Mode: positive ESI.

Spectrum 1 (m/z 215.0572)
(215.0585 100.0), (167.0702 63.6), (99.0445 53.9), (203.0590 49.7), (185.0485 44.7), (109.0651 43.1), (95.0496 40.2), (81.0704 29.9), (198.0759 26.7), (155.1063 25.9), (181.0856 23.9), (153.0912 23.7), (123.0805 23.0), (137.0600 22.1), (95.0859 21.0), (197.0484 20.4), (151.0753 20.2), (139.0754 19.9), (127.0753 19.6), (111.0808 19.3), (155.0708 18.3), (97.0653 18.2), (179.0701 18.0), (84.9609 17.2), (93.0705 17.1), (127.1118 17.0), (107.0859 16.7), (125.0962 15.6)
Fragments with one fitting formula: 155.0708 C8H11O3+, 127.0753 C7H11O2+, 111.0808 C7H11O+, 109.0651 C7H9O+, 107.0859 C8H11+, 99.0445 C5H7O2+, 97.0653 C6H9O+, 95.0859 C7H11+, 95.0496 C6H7O+, 93.0705 C7H9+, 81.0704 C6H9+. Observed at 0.8 min.

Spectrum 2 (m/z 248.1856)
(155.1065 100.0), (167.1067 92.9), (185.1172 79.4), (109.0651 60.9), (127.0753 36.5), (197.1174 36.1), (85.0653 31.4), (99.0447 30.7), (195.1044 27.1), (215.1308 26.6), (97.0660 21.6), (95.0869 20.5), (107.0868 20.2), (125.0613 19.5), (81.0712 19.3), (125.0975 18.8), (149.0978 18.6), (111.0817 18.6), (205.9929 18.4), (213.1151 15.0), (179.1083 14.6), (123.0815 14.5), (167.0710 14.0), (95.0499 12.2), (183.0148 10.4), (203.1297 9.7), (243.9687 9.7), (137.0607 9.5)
Ion C12H26NO4+, likely [M+NH4]+ of C12H22O4; structure open. Observed at 0.9 min.
Peak assignments: 185.1172 C10H17O3+ loss of C2H9NO; 167.1067 C10H15O2+ loss of C2H11NO2; 155.1065 C9H15O2+ loss of C3H11NO2; 127.0753 C7H11O2+ loss of C5H15NO2; 109.0651 C7H9O+ loss of C5H17NO3; 99.0447 C5H7O2+ loss of C7H19NO2; 95.0499 C6H7O+ loss of C6H19NO3; 85.0653 C5H9O+ loss of C7H17NO3

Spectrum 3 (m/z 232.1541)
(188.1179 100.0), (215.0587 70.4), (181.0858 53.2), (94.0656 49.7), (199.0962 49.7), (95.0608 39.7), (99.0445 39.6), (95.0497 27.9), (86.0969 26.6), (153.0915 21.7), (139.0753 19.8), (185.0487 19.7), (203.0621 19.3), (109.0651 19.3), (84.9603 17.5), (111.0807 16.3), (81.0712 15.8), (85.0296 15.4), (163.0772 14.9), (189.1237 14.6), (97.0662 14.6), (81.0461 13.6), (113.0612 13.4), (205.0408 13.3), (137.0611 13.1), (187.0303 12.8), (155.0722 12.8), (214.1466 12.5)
Tentative composition C11H22NO4+. Much of the strong signal is not assigned to this ion. Observed at 0.8 min.

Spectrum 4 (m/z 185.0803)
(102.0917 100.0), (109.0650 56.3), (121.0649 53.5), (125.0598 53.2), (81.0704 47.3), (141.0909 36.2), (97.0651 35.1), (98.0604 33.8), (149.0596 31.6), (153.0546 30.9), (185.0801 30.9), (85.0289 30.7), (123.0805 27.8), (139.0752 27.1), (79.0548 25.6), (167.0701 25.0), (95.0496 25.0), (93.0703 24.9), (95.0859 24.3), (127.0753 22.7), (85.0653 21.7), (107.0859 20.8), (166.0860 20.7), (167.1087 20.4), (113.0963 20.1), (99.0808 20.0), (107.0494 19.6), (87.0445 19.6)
Ion C9H13O4+, likely [M+H]+ of C9H12O4; structure open. Observed at 0.7 min.
Peak assignments: 185.0801 precursor; 167.0701 C9H11O3+ loss of H2O; 153.0546 C8H9O3+ loss of CH4O; 149.0596 C9H9O2+ loss of 2 H2O; 141.0909 C8H13O2+ loss of CO2; 139.0752 C8H11O2+ loss of CH2O2; 127.0753 C7H11O2+ loss of C2H2O2; 125.0598 C7H9O2+ loss of C2H4O2; 121.0649 C8H9O+ loss of CH2O2 + H2O; 113.0963 C7H13O+ loss of C2O3; 109.0650 C7H9O+ loss of C2H4O3; 107.0859 C8H11+ loss of CH2O4; 107.0494 C7H7O+ loss of C2H6O3; 99.0808 C6H11O+ loss of C3H2O3; 97.0651 C6H9O+ loss of C3H4O3; 95.0859 C7H11+ loss of C2H2O4; 95.0496 C6H7O+ loss of C3H6O3; 93.0703 C7H9+ loss of C2H4O4; 87.0445 C4H7O2+ loss of C5H6O2; 85.0653 C5H9O+ loss of C4H4O3; 85.0289 C4H5O2+ loss of C5H8O2; 81.0704 C6H9+ loss of C3H4O4; 79.0548 C6H7+ loss of C3H6O4
Candidates for C9H12O4 [M+H]+, with the chance of each: 0.16 Vanylglycol, COc1cc(C(O)CO)ccc1O; 0.84 something else

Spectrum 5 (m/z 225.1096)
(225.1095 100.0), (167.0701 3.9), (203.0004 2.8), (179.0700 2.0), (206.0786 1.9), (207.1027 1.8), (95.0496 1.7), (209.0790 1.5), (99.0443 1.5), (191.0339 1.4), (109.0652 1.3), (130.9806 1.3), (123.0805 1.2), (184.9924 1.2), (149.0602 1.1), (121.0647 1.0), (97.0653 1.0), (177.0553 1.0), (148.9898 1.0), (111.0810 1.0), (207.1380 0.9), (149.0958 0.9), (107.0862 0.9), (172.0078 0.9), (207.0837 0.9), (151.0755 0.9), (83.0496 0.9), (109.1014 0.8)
Ion C10H18NaO4+, likely [M+Na]+ of C10H18O4; structure open. Observed at 0.8 min.

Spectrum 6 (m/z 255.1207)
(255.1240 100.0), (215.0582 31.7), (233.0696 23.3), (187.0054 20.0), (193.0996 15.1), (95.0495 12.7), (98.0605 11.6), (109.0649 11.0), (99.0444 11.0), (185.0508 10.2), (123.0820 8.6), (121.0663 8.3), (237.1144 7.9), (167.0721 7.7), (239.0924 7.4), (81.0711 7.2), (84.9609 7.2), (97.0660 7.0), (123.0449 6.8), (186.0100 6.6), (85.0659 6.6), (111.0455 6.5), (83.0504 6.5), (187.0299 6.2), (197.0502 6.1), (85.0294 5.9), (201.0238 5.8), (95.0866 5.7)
Fragments with one fitting formula: 99.0444 C5H7O2+, 98.0605 C5H8NO+. Observed at 0.8 min.

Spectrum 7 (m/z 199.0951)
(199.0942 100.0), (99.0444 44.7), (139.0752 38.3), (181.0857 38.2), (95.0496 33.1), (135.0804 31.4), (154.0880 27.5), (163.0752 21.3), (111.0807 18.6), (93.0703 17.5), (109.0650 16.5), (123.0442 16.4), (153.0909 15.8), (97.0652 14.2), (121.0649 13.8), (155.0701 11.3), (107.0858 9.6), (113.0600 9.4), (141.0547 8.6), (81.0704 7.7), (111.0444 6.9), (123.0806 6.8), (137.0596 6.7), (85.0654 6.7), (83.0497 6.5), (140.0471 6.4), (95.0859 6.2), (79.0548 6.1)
Precursor loses H2O to 181.0857, 2 H2O to 163.0752, C2H4O2 to 139.0752. Fragments with one fitting formula: 141.0547 C7H9O3+, 123.0442 C7H7O2+, 121.0649 C8H9O+, 113.0600 C6H9O2+, 111.0807 C7H11O+, 111.0444 C6H7O2+, 109.0650 C7H9O+, 107.0858 C8H11+, 99.0444 C5H7O2+, 97.0652 C6H9O+, 95.0859 C7H11+, 95.0496 C6H7O+, 93.0703 C7H9+, 85.0654 C5H9O+, 83.0497 C5H7O+, 81.0704 C6H9+, 79.0548 C6H7+. Observed at 0.7 min.

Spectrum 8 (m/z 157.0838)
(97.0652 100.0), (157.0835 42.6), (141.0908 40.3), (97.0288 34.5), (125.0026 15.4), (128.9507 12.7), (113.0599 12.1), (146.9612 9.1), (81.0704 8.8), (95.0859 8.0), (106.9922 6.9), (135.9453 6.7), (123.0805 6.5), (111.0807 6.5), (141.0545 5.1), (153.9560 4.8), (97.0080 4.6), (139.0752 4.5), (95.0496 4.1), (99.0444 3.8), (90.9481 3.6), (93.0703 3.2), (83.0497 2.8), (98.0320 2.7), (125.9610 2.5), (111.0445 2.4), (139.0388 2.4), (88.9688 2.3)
Tentative composition C6H14NaO3+. This spectrum alone may not be enough to confirm it. Observed at 0.7 min.

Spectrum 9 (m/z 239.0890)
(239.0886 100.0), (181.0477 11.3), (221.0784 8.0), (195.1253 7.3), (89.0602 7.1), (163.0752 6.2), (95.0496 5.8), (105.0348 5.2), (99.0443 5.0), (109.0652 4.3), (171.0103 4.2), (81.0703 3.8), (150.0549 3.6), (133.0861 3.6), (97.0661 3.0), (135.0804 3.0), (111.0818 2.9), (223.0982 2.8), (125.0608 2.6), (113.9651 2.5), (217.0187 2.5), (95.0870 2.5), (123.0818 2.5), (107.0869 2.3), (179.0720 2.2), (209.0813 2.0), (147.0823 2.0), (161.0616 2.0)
Composition C10H16NaO5+; not identified further. This scan alone may not settle the call. Observed at 0.7 min.

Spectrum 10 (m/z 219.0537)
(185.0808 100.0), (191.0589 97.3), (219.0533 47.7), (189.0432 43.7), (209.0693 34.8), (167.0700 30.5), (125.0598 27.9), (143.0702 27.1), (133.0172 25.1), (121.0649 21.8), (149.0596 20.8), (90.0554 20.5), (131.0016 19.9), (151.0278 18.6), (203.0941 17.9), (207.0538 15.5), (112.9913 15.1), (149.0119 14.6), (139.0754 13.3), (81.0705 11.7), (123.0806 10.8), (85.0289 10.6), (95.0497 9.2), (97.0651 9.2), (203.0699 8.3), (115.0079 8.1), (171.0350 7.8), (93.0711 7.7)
Reads as iron adduct ion (FeC5H15N4O2+). This scan alone may not settle the call. Observed at 0.7 min.

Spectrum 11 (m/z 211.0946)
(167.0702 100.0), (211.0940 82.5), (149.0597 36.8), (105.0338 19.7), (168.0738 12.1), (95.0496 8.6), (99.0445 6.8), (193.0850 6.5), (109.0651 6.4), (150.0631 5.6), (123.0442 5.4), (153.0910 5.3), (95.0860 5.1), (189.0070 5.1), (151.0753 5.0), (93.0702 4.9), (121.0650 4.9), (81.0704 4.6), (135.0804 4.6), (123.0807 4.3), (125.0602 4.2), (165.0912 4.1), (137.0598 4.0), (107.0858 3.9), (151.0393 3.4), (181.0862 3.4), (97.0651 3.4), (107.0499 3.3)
Tentative composition C9H16NaO4+. This scan alone may not settle the call. Observed at 0.7 min.

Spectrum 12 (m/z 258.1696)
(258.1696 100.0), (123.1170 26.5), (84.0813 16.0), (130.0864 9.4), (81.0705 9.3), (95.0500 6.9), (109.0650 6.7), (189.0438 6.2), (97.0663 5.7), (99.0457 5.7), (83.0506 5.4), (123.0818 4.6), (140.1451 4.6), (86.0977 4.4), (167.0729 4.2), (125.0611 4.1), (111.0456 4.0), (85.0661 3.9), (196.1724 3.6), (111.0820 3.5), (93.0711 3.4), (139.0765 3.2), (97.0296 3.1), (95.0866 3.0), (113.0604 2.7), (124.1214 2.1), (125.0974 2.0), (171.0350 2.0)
Tentative composition C13H24NO4+. This scan alone may not settle the call. Observed at 0.9 min.
Peak assignments: 258.1696 precursor; 130.0864 C6H12NO2+ loss of C7H12O2; 123.1170 C9H15+ loss of C4H9NO4; 113.0604 C6H9O2+ loss of C7H15NO2; 109.0650 C7H9O+ loss of C6H15NO3; 95.0866 C7H11+ loss of C6H13NO4; 95.0500 C6H7O+ loss of C7H17NO3; 84.0813 C5H10N+ loss of C8H14O4; 81.0705 C6H9+ loss of C7H15NO4

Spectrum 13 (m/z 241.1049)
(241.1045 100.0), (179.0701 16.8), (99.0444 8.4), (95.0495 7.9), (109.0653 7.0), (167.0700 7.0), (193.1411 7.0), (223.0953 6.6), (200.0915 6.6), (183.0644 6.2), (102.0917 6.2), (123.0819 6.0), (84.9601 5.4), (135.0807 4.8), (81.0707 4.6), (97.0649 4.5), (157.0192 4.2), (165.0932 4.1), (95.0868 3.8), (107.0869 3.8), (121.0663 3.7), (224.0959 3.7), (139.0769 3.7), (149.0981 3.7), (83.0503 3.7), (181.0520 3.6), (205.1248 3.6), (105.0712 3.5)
Tentative composition C10H18NaO5+. May be an in-source fragment. Observed at 0.8 min.

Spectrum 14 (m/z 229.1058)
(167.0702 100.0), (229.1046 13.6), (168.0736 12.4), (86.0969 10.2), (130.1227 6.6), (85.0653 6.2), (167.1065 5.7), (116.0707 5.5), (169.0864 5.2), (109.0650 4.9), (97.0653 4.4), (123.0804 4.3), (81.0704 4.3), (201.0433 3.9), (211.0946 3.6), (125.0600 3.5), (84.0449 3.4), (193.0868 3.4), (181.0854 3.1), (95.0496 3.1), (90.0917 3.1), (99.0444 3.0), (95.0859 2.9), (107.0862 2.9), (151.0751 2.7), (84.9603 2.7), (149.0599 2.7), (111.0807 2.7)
Fragments with one fitting formula: 169.0864 C9H13O3+, 86.0969 C5H12N+, 85.0653 C5H9O+. Observed at 0.8 min.

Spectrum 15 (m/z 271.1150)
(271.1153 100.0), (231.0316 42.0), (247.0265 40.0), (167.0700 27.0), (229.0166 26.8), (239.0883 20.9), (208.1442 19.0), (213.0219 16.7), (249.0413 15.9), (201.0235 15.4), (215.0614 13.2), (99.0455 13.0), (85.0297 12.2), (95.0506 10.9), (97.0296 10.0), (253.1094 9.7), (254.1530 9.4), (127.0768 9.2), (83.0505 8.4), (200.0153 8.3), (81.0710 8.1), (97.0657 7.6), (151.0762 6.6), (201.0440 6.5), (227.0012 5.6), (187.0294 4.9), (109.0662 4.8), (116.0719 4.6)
Precursor loses CH4O to 239.0883. Observed at 0.8 min.

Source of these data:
Listed for the study as a whole: Homo sapiens, environmental samples
MS platform: Orbitrap (Q-Exactive)
Study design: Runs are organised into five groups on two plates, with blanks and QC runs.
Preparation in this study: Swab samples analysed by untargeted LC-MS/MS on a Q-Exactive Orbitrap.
This injection: material: swab
MassIVE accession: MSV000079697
